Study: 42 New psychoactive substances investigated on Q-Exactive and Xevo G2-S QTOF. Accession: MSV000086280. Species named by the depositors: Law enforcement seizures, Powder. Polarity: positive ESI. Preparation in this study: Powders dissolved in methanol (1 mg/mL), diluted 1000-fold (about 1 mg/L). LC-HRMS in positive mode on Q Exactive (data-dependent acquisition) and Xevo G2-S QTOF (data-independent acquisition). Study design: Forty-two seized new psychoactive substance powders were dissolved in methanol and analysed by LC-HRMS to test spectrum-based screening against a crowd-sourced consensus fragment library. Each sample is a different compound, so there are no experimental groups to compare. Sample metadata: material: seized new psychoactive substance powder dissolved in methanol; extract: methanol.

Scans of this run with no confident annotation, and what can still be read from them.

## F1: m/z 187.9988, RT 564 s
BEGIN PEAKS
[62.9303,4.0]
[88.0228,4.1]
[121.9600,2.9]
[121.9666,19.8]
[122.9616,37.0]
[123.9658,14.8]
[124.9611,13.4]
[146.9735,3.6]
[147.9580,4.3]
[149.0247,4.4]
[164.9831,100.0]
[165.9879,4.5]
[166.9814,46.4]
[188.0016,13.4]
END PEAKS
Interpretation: Likely inorganic or metal-containing ion. Estimated probability 0.80.

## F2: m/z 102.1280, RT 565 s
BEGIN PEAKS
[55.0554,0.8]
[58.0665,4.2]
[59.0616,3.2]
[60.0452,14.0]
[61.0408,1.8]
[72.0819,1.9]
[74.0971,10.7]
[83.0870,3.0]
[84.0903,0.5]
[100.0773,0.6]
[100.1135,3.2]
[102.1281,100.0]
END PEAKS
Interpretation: C6H16N+; most likely C6H15N as [M+H]+. No structure assigned.

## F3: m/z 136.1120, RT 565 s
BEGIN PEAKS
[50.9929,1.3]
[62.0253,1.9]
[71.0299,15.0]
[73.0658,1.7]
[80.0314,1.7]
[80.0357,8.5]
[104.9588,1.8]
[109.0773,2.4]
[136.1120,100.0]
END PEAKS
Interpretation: Ion formula C9H14N+; adduct and structure open.

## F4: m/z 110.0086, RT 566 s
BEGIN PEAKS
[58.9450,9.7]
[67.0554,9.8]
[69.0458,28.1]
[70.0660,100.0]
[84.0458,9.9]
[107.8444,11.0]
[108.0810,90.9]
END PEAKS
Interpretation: No formula scored well. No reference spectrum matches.

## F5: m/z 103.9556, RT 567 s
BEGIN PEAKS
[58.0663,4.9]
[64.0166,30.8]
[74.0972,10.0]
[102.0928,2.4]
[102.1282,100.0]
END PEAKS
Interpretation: No formula scored well. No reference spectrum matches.

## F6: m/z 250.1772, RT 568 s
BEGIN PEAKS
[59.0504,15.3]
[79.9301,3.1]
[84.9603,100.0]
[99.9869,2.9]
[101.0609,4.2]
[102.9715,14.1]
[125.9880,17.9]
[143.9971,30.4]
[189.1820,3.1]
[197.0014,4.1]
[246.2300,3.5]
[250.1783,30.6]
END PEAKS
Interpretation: Ion formula C13H25NNaO2+; adduct and structure open. Another ion of the same compound would help confirm this. Much of the strong signal is not assigned to this ion.

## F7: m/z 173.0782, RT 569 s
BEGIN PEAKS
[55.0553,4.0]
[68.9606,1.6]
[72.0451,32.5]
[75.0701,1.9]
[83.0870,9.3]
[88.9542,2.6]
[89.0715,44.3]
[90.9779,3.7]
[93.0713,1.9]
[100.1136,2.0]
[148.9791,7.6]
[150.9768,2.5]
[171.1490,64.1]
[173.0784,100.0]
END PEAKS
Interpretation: Ion formula C6H14NaO4+; adduct and structure open. Another ion of the same compound would help confirm this. Much of the strong signal is not assigned to this ion.

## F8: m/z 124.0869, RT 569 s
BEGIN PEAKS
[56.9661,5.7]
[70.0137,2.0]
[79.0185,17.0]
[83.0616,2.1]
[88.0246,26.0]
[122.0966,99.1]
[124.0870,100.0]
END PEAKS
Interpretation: Tentative composition C6H10N3+.
